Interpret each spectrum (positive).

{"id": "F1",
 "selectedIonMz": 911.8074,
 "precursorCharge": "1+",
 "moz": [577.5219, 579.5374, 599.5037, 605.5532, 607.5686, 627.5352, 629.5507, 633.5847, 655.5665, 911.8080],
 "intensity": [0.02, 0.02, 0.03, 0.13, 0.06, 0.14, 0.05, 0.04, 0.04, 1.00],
 "label": ["C37H69O4+", "C37H71O4+", "C37H68NaO4+", "C39H73O4+", "C39H75O4+", "C39H72NaO4+", "C39H74NaO4+", "C41H77O4+", "C41H76NaO4+", "C57H108NaO6+ (precursor)"]}
Assignment: Ion C57H108NaO6+, likely [M+Na]+ of C57H108O6; structure open. tR 29.1 min.

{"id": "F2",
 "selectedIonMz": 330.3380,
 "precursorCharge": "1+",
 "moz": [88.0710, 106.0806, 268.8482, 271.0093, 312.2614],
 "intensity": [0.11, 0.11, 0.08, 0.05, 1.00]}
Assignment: Tentative composition C20H44NO2+. Some main peaks are unassigned, so the spectrum may be mixed. tR 29.3 min.

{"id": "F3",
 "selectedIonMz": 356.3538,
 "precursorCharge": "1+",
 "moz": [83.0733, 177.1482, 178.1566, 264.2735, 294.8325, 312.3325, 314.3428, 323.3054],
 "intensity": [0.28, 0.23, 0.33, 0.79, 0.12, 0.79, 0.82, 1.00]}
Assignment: Ion C22H46NO2+, likely [M+H]+ of C22H45NO2; structure open. tR 29.3 min.

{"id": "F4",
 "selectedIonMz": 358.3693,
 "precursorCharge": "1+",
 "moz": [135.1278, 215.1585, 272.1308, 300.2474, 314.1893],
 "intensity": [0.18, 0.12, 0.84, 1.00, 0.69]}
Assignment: Composition C22H48NO2+; not identified further. Some main peaks are unassigned, so the spectrum may be mixed. tR 29.3 min.

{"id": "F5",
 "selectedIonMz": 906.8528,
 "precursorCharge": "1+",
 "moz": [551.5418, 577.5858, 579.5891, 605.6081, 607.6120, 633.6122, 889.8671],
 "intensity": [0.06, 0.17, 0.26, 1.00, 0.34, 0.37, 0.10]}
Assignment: Composition C57H112NO6+; not identified further. A better scan would help confirm this. tR 29.1 min.

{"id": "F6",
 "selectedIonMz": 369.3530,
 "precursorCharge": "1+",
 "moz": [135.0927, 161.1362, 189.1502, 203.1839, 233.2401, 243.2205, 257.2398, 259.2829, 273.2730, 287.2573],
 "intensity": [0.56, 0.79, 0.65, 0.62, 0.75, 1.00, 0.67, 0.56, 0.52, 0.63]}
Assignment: Composition C27H45+; not identified further. A better scan would help confirm this. Some main peaks are unassigned, so the spectrum may be mixed. tR 29.2 min.

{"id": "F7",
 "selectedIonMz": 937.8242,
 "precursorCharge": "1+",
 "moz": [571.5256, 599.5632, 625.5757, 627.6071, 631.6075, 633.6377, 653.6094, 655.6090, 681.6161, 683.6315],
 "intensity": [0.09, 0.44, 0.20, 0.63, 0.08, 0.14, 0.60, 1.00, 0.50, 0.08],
 "label": ["", "C37H75O5+", "", "C41H80NaO2+", "", "C46H81+", "C41H81O5+", "", "", ""]}
Assignment: Composition C59H110NaO6+; not identified further. A better scan would help confirm this. tR 29.1 min.

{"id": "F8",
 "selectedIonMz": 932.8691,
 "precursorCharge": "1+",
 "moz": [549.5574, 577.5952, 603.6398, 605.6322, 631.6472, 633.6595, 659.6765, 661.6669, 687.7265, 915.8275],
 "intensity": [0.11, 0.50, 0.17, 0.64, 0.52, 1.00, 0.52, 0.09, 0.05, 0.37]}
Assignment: Tentative composition C59H114NO6+. tR 29.1 min.

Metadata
Species: Homo sapiens
Mass spectrometer: LTQ Orbitrap Velos
Treatment: viral protein orf6 plasmid
Strain: HEK293T
Time: 48 h
Material: cells
Dataset: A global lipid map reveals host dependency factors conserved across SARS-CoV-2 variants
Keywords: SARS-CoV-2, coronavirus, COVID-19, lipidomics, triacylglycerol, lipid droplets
